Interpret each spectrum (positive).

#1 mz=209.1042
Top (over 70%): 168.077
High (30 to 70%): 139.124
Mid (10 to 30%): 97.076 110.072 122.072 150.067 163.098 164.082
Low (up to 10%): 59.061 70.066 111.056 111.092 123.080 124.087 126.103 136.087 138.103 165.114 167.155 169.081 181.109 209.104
Tentative composition C9H13N4O2+. tR 7.7 min.
Assigned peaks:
m/z 59.061 C2H7N2+ (loss of C7H6N2O2)
m/z 70.066 C4H8N+ (loss of C5H5N3O2)
m/z 97.076 C5H9N2+ (loss of C4H4N2O2)
m/z 110.072 C5H8N3+ (loss of C4H5NO2)
m/z 111.056 C5H7N2O+ (loss of C4H6N2O)
m/z 111.092 C6H11N2+ (loss of C3H2N2O2)
m/z 122.072 C6H8N3+ (loss of C3H5NO2)
m/z 124.087 C6H10N3+ (loss of C3H3NO2)
m/z 126.103 C6H12N3+ (loss of C3HNO2)
m/z 136.087 C7H10N3+ (loss of C2H3NO2)
m/z 138.103 C7H12N3+ (loss of C2HNO2)
m/z 150.067 C7H8N3O+ (loss of C2H5NO)
m/z 163.098 C8H11N4+ (loss of CH2O2)
m/z 164.082 C8H10N3O+ (loss of CH3NO)
m/z 165.114 C8H13N4+ (loss of CO2)
m/z 168.077 C7H10N3O2+ (loss of C2H3N)
m/z 181.109 C8H13N4O+ (loss of CO)
m/z 209.104 precursor

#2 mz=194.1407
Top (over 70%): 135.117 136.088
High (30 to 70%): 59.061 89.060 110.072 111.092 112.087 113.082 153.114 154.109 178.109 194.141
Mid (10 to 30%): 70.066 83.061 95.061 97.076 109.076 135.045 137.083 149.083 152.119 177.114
Tentative composition C9H16N5+. tR 7.7 min.
Assigned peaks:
m/z 59.061 C2H7N2+ (loss of C7H9N3)
m/z 70.066 C4H8N+ (loss of C5H8N4)
m/z 83.061 C4H7N2+ (loss of C5H9N3)
m/z 95.061 C5H7N2+ (loss of C4H9N3)
m/z 97.076 C5H9N2+ (loss of C4H7N3)
m/z 109.076 C6H9N2+ (loss of C3H7N3)
m/z 110.072 C5H8N3+ (loss of C4H8N2)
m/z 111.092 C6H11N2+ (loss of C3H5N3)
m/z 112.087 C5H10N3+ (loss of C4H6N2)
m/z 113.082 C4H9N4+ (loss of C5H7N)
m/z 136.088 C7H10N3+ (loss of C2H6N2)
m/z 137.083 C6H9N4+ (loss of C3H7N)
m/z 149.083 C7H9N4+ (loss of C2H7N)
m/z 152.119 C8H14N3+ (loss of CH2N2)
m/z 153.114 C7H13N4+ (loss of C2H3N)
m/z 154.109 C6H12N5+ (loss of C3H4)
m/z 178.109 C8H12N5+ (loss of CH4)
m/z 194.141 precursor

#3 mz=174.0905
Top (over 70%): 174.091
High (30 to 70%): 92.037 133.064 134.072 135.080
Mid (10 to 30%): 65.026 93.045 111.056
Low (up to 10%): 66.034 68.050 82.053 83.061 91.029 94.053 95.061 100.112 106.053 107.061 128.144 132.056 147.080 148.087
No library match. Formula: undetermined. Precursor loses HCN to 147.080. By mass alone: 134.072 C7H8N3+, 132.056 C7H6N3+, 107.061 C6H7N2+, 100.112 C6H14N+, 68.050 C4H6N+, 66.034 C4H4N+. tR 7.7 min.

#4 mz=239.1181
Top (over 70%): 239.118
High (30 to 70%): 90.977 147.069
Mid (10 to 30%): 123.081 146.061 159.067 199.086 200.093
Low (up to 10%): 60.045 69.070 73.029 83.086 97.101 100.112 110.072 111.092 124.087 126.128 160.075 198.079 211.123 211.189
Tentative composition C15H15N2O+. This scan alone may not settle the call. tR 7.8 min.

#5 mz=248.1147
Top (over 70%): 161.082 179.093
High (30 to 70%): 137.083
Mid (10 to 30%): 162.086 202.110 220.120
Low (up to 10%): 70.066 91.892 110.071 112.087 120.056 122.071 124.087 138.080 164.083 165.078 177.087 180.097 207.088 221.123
Tentative composition C11H14N5O2+. tR 7.9 min.
Assigned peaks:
m/z 110.071 C5H8N3+ (loss of C6H6N2O2)
m/z 120.056 C6H6N3+ (loss of C5H8N2O2)
m/z 122.071 C6H8N3+ (loss of C5H6N2O2)
m/z 124.087 C6H10N3+ (loss of C5H4N2O2)
m/z 137.083 C6H9N4+ (loss of C5H5NO2)
m/z 161.082 C8H9N4+ (loss of C3H5NO2)
m/z 165.078 C7H9N4O+ (loss of C4H5NO)
m/z 179.093 C8H11N4O+ (loss of C3H3NO)
m/z 202.110 C10H12N5+ (loss of CH2O2)
m/z 207.088 C9H11N4O2+ (loss of C2H3N)
m/z 220.120 C10H14N5O+ (loss of CO)

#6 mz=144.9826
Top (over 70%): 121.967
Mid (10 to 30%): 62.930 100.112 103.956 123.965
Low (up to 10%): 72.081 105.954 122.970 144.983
Likely inorganic or metal-containing ion. tR 7.9 min.

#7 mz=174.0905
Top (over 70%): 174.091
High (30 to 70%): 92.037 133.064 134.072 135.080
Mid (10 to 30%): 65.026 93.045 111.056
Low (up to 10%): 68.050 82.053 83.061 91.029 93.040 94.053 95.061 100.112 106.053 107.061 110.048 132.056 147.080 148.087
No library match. Formula: undetermined. Precursor loses HCN to 147.080. By mass alone: 134.072 C7H8N3+, 132.056 C7H6N3+, 107.061 C6H7N2+, 100.112 C6H14N+, 68.050 C4H6N+. tR 7.9 min.

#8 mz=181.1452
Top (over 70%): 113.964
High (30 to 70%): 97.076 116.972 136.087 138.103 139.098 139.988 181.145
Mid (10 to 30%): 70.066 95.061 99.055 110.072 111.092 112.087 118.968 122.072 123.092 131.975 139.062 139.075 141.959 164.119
Composition C9H17N4+; not identified further. Another ion of the same compound would help confirm this. tR 7.9 min.

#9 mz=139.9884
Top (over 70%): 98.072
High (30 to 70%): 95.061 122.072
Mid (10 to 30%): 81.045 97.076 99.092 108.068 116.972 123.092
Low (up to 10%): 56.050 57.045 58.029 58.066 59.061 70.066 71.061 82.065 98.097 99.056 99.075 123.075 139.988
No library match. Formula: undetermined. tR 7.9 min.

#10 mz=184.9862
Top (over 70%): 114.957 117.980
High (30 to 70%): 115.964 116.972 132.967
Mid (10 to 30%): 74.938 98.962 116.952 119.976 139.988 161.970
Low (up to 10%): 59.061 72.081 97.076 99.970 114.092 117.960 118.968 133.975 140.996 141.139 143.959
Likely inorganic or metal-containing ion. This scan alone may not settle the call. tR 7.9 min.

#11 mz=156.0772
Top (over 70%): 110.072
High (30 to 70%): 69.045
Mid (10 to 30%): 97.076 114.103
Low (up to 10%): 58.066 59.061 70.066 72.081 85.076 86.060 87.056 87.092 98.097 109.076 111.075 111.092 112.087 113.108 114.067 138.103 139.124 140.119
[M+H]+ of C6H9N3O2; best candidate, uncertain: histidine, NC(Cc1c[nH]cn1)C(=O)O. tR 7.9 min.
Candidates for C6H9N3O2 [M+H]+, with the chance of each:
histidine, NC(Cc1c[nH]cn1)C(=O)O: 0.63
none of these: 0.37
Assigned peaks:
m/z 58.066 C3H8N+ (loss of C3H2N2O2)
m/z 69.045 C3H5N2+ (loss of C3H5NO2)
m/z 70.066 C4H8N+ (loss of C2H2N2O2)
m/z 72.081 C4H10N+ (loss of C2N2O2)
m/z 85.076 C4H9N2+ (loss of C2HNO2)
m/z 87.056 C3H7N2O+ (loss of C3H3NO)
m/z 97.076 C5H9N2+ (loss of CHNO2)
m/z 110.072 C5H8N3+ (loss of CH2O2)
m/z 112.087 C5H10N3+ (loss of CO2)

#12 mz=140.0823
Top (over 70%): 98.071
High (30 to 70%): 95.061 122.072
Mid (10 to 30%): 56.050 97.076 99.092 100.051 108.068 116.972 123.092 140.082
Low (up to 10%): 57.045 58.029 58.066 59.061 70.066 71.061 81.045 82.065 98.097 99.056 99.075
C6H10N3O+; most likely C6H9N3O as [M+H]+. No structure assigned. tR 8.0 min.
Assigned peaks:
m/z 56.050 C3H6N+ (loss of C3H4N2O)
m/z 57.045 C2H5N2+ (loss of C4H5NO)
m/z 58.029 C2H4NO+ (loss of C4H6N2)
m/z 58.066 C3H8N+ (loss of C3H2N2O)
m/z 59.061 C2H7N2+ (loss of C4H3NO)
m/z 70.066 C4H8N+ (loss of C2H2N2O)
m/z 71.061 C3H7N2+ (loss of C3H3NO)
m/z 81.045 C4H5N2+ (loss of C2H5NO)
m/z 82.065 C5H8N+ (loss of CH2N2O)
m/z 95.061 C5H7N2+ (loss of CH3NO)
m/z 97.076 C5H9N2+ (loss of HNCO)
m/z 98.071 C4H8N3+ (loss of C2H2O)
m/z 99.056 C4H7N2O+ (loss of C2H3N)
m/z 100.051 C3H6N3O+ (loss of C3H4)
m/z 122.072 C6H8N3+ (loss of H2O)
m/z 140.082 precursor

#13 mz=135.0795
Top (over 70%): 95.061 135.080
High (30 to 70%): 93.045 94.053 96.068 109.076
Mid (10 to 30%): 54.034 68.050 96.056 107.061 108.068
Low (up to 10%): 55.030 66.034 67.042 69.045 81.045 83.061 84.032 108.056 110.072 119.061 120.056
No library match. Formula: undetermined. Precursor loses HCN to 108.068. By mass alone: 120.056 C6H6N3+, 119.061 C7H7N2+, 108.056 C5H6N3+, 107.061 C6H7N2+, 96.056 C4H6N3+, 95.061 C5H7N2+, 93.045 C5H5N2+, 81.045 C4H5N2+, 68.050 C4H6N+. tR 8.0 min.

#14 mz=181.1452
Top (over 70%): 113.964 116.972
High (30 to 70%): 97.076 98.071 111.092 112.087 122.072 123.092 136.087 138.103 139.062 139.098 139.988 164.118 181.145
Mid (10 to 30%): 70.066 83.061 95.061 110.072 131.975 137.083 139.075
Composition C9H17N4+; not identified further. This scan alone may not settle the call. tR 8.1 min.
Assigned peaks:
m/z 70.066 C4H8N+ (loss of C5H9N3)
m/z 83.061 C4H7N2+ (loss of C5H10N2)
m/z 95.061 C5H7N2+ (loss of C4H10N2)
m/z 97.076 C5H9N2+ (loss of C4H8N2)
m/z 98.071 C4H8N3+ (loss of C5H9N)
m/z 110.072 C5H8N3+ (loss of C4H9N)
m/z 111.092 C6H11N2+ (loss of C3H6N2)
m/z 112.087 C5H10N3+ (loss of C4H7N)
m/z 122.072 C6H8N3+ (loss of C3H9N)
m/z 123.092 C7H11N2+ (loss of C2H6N2)
m/z 136.087 C7H10N3+ (loss of C2H7N)
m/z 137.083 C6H9N4+ (loss of C3H8)
m/z 138.103 C7H12N3+ (loss of C2H5N)
m/z 139.098 C6H11N4+ (loss of C3H6)
m/z 164.118 C9H14N3+ (loss of NH3)
m/z 181.145 precursor

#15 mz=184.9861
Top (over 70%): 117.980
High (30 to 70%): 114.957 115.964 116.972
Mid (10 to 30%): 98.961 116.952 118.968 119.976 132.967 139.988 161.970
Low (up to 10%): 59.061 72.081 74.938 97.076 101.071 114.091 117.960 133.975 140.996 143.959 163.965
Likely inorganic or metal-containing ion. This scan alone may not settle the call. tR 8.1 min.

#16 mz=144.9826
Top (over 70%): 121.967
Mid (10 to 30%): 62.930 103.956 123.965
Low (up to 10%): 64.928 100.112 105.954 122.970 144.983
Likely inorganic or metal-containing ion. tR 8.2 min.

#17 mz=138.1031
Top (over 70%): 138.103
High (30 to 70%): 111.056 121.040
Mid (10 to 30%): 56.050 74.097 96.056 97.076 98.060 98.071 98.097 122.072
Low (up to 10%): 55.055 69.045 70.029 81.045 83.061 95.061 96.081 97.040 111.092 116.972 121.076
Composition C7H12N3+; not identified further. This scan alone may not settle the call. tR 8.2 min.
Assigned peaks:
m/z 55.055 C4H7+ (loss of C3H5N3)
m/z 56.050 C3H6N+ (loss of C4H6N2)
m/z 69.045 C3H5N2+ (loss of C4H7N)
m/z 81.045 C4H5N2+ (loss of C3H7N)
m/z 83.061 C4H7N2+ (loss of C3H5N)
m/z 95.061 C5H7N2+ (loss of C2H5N)
m/z 96.056 C4H6N3+ (loss of C3H6)
m/z 96.081 C6H10N+ (loss of CH2N2)
m/z 97.076 C5H9N2+ (loss of C2H3N)
m/z 98.071 C4H8N3+ (loss of C3H4)
m/z 98.097 C6H12N+ (loss of CN2)
m/z 111.092 C6H11N2+ (loss of HCN)
m/z 121.076 C7H9N2+ (loss of NH3)
m/z 122.072 C6H8N3+ (loss of CH4)
m/z 138.103 precursor

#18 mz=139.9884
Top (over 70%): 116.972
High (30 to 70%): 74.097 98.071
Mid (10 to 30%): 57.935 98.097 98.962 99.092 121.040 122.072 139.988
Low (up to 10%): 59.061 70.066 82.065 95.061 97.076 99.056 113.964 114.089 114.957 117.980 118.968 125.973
Likely inorganic or metal-containing ion. This scan alone may not settle the call. tR 8.3 min.

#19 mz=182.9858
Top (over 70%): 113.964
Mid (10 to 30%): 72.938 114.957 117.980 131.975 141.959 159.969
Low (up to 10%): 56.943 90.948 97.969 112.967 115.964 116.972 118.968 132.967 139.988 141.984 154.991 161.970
Likely inorganic or metal-containing ion. tR 8.4 min.

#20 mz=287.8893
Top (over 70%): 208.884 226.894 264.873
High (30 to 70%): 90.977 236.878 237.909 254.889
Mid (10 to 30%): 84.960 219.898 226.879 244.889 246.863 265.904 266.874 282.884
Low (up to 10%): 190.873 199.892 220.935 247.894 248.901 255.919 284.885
Likely inorganic or metal-containing ion. tR 8.4 min.

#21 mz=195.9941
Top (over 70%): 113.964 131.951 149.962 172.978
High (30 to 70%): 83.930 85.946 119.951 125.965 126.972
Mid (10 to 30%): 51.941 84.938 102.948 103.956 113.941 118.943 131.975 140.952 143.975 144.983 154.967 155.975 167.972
Likely inorganic or metal-containing ion. tR 8.5 min.

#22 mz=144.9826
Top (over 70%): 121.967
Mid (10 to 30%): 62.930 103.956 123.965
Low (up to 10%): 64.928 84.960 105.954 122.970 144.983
Likely inorganic or metal-containing ion. tR 8.5 min.

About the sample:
Organism: Homo sapiens
Acquired on: Q Exactive
Material: serum
Data set: U19 T1000 Serum Untargeted Metabolomics
